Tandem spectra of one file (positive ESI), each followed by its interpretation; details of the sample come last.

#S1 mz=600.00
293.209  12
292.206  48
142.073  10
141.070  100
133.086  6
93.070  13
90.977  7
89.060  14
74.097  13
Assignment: Low-mass fragments fit 141.070 C11H9+, 133.086 C6H13O3+, 93.070 C7H9+, 89.060 C4H9O2+, 74.097 C4H12N+. RT = 6.7 min

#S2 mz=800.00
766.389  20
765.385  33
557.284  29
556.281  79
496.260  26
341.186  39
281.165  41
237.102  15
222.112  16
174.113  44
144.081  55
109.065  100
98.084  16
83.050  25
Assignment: Low-mass fragments fit 174.113 C8H16NO3+, 144.081 C10H10N+, 109.065 C7H9O+, 83.050 C5H7O+. RT = 6.7 min

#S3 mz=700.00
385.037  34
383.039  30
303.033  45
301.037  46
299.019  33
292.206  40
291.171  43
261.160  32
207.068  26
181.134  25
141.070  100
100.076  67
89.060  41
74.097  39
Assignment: Low-mass fragments fit 141.070 C11H9+, 100.076 C5H10NO+, 89.060 C4H9O2+, 74.097 C4H12N+. Possible markers: 89.060 (polyethylene glycol unit). RT = 6.7 min

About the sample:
Mass spectrometer: Q Exactive HF
Preparation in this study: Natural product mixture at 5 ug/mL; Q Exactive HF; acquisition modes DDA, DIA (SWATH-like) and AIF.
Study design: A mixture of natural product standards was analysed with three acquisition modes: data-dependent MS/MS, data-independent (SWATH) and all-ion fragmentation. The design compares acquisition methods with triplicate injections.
Sample: method: data-independent acquisition (DIA/SWATH), Q Exactive HF; dose: 5 ug/mL; material: mixture of natural product standards; run type: standard
Dataset: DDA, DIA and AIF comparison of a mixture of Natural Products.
Tags: DDA MS/MS, DIA, AIF, Natural Products
